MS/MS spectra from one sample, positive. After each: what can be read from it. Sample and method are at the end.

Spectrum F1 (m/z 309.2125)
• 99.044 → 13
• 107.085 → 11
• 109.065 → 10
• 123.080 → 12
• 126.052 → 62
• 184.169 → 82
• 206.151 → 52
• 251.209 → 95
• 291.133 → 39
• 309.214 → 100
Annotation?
Fragments with one fitting formula: 109.065 C7H9O+, 107.085 C8H11+, 99.044 C5H7O2+. RT = 194 s

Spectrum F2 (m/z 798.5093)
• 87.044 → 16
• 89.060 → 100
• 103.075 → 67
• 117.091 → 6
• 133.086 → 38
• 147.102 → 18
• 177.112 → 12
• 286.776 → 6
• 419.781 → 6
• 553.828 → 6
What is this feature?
Fragments with one fitting formula: 147.102 C7H15O3+, 117.091 C6H13O2+, 103.075 C5H11O2+, 89.060 C4H9O2+, 87.044 C4H7O2+. Possible markers: 89.060 (polyethylene glycol unit). RT = 203 s

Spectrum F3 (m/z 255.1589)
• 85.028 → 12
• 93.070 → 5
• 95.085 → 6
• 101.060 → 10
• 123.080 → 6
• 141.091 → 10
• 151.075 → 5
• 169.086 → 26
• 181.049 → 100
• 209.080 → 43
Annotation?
Ion C14H23O4+, likely [M+H]+ of C14H22O4; structure open. Much of the strong signal is not assigned to this ion. RT = 210 s

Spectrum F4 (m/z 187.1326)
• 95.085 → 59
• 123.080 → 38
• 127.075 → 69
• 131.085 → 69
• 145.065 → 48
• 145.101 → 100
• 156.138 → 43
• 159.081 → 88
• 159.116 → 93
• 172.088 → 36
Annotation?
Ion C10H19O3+, likely [M+H]+ of C10H18O3; structure open. RT = 215 s

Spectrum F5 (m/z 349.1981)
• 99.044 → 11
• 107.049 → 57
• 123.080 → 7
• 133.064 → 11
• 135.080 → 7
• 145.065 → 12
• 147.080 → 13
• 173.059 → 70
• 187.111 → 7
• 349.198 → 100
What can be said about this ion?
Best ion formula, uncertain: C18H30NaO5+. This ion alone may not settle the call. Estimated probability 0.75. RT = 215 s.
Annotated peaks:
349.198 = C18H30NaO5+ (precursor)
187.111 = C13H15O+
173.059 = C11H9O2+
147.080 = C10H11O+
145.065 = C10H9O+
135.080 = C9H11O+
133.064 = C9H9O+
123.080 = C8H11O+
107.049 = C7H7O+
99.044 = C5H7O2+

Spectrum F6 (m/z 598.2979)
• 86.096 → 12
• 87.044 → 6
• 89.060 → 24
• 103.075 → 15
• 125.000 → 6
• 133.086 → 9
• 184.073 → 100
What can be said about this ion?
Formula candidates: C26H49NO12P+ 0.56; C31H45NNaO9+ 0.31. If C26H49NO12P+: fragments: 184.073 C5H15NO4P+, 125.000 C2H6O4P+, 103.075 C5H11O2+, 89.060 C4H9O2+, 87.044 C4H7O2+, 86.096 C5H12N+. RT = 220 s

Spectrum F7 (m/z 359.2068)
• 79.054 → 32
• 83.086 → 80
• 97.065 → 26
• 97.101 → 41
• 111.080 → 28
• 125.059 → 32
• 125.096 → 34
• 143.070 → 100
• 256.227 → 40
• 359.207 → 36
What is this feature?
Ion C18H31O7+, likely [M+H]+ of C18H30O7; structure open. Estimated probability 0.85. RT = 220 s.
Candidates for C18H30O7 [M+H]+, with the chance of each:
9-[(8-carboxyoctanoyl)oxy]-9-oxononanoic acid, O=C(O)CCCCCCCC(=O)OC(=O)CCCCCCCC(=O)O 0.13
none of these 0.87
Annotated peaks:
359.207 = C18H31O7+ (precursor)
143.070 = C7H11O3+
125.096 = C8H13O+
125.059 = C7H9O2+
111.080 = C7H11O+
97.101 = C7H13+
97.065 = C6H9O+
83.086 = C6H11+
79.054 = C6H7+

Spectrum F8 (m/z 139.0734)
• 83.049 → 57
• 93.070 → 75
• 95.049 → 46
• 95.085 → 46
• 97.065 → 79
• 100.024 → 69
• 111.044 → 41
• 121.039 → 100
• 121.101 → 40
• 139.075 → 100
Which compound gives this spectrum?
Fragments with one fitting formula: 111.044 C6H7O2+, 97.065 C6H9O+, 95.085 C7H11+, 95.049 C6H7O+, 93.070 C7H9+, 83.049 C5H7O+. RT = 225 s

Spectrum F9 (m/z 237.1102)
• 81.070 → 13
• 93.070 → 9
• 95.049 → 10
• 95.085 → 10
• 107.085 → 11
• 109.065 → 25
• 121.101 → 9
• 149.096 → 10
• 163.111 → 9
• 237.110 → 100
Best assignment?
Ion C11H18NaO4+, likely [M+Na]+ of C11H18O4; structure open. Estimated probability 0.76. RT = 228 s.
Annotated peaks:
237.110 = C11H18NaO4+ (precursor)
163.111 = C11H15O+ loss of H3NaO3
149.096 = C10H13O+ loss of CH5NaO3
121.101 = C9H13+
109.065 = C7H9O+
107.085 = C8H11+
95.085 = C7H11+
95.049 = C6H7O+
93.070 = C7H9+
81.070 = C6H9+

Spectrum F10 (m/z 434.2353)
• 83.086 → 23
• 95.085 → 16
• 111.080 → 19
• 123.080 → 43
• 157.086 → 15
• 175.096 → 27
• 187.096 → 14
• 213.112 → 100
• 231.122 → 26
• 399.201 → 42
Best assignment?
Best ion formula, uncertain: C18H37NNaO9+. This ion alone may not settle the call. Estimated probability 0.75. RT = 230 s.
Annotated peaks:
231.122 = C11H19O5+
213.112 = C11H17O4+
187.096 = C9H15O4+
175.096 = C8H15O4+
157.086 = C8H13O3+
123.080 = C8H11O+
111.080 = C7H11O+
95.085 = C7H11+
83.086 = C6H11+

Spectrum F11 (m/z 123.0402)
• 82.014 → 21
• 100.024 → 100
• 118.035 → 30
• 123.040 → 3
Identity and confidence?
Likely magnesium adduct ion: MgC4H7N2O+. Estimated probability 0.89. RT = 234 s

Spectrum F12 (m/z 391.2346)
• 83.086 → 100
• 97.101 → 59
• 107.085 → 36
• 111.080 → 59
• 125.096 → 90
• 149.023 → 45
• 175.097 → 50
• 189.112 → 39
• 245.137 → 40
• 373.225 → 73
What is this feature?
Mass differences fit H2O to 373.225. Fragments with one fitting formula: 125.096 C8H13O+, 111.080 C7H11O+, 107.085 C8H11+, 97.101 C7H13+, 83.086 C6H11+. RT = 235 s

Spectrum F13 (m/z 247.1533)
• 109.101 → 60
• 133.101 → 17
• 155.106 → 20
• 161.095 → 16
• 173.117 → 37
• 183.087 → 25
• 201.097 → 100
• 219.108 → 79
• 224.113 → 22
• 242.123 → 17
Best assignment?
Ion C12H23O5+, likely [M+H]+ of C12H22O5; structure open. This scan alone may not settle the call. Estimated probability 0.87. RT = 238 s.
Annotated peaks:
173.117 = C9H17O3+ loss of C3H6O2
161.095 = C11H13O+ loss of CH10O4
155.106 = C9H15O2+ loss of C3H8O3
109.101 = C8H13+

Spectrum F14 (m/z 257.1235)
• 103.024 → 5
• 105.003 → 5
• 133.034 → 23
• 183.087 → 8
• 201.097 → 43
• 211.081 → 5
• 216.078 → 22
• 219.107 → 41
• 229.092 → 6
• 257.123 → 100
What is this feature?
Mass differences fit C2H4 to 229.092, C2H6O to 211.081. RT = 239 s

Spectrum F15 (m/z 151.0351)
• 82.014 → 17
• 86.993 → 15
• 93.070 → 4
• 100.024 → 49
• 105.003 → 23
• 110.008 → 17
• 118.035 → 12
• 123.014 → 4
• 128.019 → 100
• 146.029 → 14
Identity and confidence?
Likely magnesium adduct ion: MgC5H7N2O2+. Estimated probability 0.79. RT = 240 s

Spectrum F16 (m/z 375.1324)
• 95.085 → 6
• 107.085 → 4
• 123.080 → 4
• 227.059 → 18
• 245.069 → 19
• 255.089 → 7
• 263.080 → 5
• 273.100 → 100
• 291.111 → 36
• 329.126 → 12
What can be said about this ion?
Mass differences fit CH2O2 to 329.126. Fragments with one fitting formula: 95.085 C7H11+. RT = 241 s

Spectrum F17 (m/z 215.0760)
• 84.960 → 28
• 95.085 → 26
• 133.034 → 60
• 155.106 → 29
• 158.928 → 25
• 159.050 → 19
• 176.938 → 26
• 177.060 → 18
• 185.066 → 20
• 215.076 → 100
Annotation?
Mass differences fit CH2O to 185.066. RT = 242 s

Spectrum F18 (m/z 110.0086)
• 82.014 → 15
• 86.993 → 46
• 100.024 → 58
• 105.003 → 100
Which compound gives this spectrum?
Likely magnesium adduct ion: MgC3H4NO2+. Estimated probability 0.96. RT = 243 s

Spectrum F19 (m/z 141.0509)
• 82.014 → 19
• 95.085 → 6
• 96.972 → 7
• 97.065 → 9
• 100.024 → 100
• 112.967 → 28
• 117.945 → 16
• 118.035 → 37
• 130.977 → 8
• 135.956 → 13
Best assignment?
Likely magnesium adduct ion: MgC4H9N2O2+. Estimated probability 0.76. RT = 243 s

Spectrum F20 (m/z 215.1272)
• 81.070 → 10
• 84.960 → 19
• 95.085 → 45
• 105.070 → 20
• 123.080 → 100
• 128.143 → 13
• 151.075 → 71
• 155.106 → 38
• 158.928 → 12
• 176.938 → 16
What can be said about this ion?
Ion C11H19O4+, likely [M+H]+ of C11H18O4; structure open. Estimated probability 0.88. RT = 244 s.
Candidates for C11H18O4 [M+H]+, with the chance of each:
COC(=O)CCC=CCCCC(=O)OC (in silico) 0.11
dimethyl 2-(4-methylpent-4-enyl)propanedioate, C=C(C)CCCC(C(=O)OC)C(=O)OC 0.09
dimethyl (Z)-3-methyloct-2-enedioate, COC(=O)C=C(C)CCCCC(=O)OC 0.04
none of these 0.76
Annotated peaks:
155.106 = C9H15O2+ loss of C2H4O2
151.075 = C9H11O2+ loss of C2H8O2
123.080 = C8H11O+ loss of C3H8O3
105.070 = C8H9+
95.085 = C7H11+
81.070 = C6H9+

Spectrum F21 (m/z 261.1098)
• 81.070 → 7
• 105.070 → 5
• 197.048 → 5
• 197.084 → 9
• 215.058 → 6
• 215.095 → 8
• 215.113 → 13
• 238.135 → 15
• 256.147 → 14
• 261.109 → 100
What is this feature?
Best ion formula, uncertain: C13H18NaO4+. This scan alone may not settle the call. RT = 248 s

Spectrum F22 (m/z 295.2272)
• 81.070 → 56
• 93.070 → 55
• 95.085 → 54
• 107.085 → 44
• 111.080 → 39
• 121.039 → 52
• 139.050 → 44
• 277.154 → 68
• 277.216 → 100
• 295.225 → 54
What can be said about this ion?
Ion C18H31O3+, likely [M+H]+ of C18H30O3; structure open. Likely class: Fatty Acyls. This scan alone may not settle the call. Estimated probability 0.76. RT = 248 s.
Annotated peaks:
295.225 = C18H31O3+ (precursor)
277.216 = C18H29O2+ loss of H2O
111.080 = C7H11O+
107.085 = C8H11+
95.085 = C7H11+
93.070 = C7H9+
81.070 = C6H9+

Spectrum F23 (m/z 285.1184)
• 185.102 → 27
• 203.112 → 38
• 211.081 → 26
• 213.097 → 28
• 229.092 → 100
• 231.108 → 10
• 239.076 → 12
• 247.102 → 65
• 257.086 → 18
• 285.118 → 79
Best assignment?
Mass differences fit C2H4 to 257.086, C2H6O to 239.076. RT = 250 s

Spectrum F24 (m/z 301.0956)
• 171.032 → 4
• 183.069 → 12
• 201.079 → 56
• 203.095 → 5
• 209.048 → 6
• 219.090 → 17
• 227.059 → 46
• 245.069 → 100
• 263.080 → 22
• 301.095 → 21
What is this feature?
Likely metal adduct ion. Estimated probability 0.64. RT = 250 s

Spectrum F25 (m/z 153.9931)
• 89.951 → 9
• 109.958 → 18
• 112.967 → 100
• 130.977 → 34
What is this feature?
Likely inorganic or metal-containing ion. Estimated probability 0.80. RT = 254 s

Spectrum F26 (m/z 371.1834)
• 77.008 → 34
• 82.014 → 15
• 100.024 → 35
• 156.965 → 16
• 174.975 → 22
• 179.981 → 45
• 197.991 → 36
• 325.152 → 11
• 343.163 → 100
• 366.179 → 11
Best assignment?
Best ion formula, uncertain: C20H28NaO5+. This ion alone may not settle the call. Much of the strong signal is not assigned to this ion. RT = 254 s

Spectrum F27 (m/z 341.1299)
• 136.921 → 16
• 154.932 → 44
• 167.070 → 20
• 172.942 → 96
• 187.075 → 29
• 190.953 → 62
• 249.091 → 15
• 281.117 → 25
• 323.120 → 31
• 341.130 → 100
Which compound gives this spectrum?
Mass differences fit H2O to 323.120. Fragments with one fitting formula: 167.070 C9H11O3+. RT = 262 s

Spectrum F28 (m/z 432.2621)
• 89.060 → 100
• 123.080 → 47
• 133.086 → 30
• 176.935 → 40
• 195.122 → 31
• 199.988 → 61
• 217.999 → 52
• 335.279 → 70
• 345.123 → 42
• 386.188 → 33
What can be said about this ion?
[M+NH4]+ of C18H38O8S; a weak lead is CCCCCCCCCCOCCOCCOCCOCCOS(=O)(=O)O or something close to it. This scan alone may not settle the call. Estimated probability 0.62. RT = 265 s.
Candidates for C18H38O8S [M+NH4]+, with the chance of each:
CCCCCCCCCCOCCOCCOCCOCCOS(=O)(=O)O 0.62
none of these 0.38
Annotated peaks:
335.279 = C18H39O5+ loss of H3NO3S
195.122 = C8H19O5+
123.080 = C8H11O+
89.060 = C4H9O2+

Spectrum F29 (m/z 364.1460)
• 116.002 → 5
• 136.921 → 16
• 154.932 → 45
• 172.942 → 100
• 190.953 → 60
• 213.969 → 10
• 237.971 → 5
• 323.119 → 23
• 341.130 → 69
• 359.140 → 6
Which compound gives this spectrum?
Likely metal adduct ion. Estimated probability 0.54. RT = 266 s

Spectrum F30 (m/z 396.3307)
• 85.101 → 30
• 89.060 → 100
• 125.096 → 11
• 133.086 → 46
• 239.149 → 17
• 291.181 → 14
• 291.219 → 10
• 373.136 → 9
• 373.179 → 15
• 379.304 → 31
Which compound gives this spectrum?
Mass differences fit NH3 to 379.304. Fragments with one fitting formula: 125.096 C8H13O+, 89.060 C4H9O2+, 85.101 C6H13+. Possible markers: 89.060 (polyethylene glycol unit). RT = 270 s

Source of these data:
Study organism: Homo sapiens
MS platform: Q Exactive
Run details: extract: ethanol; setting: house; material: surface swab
Study: Homechem LCMS data
Accession: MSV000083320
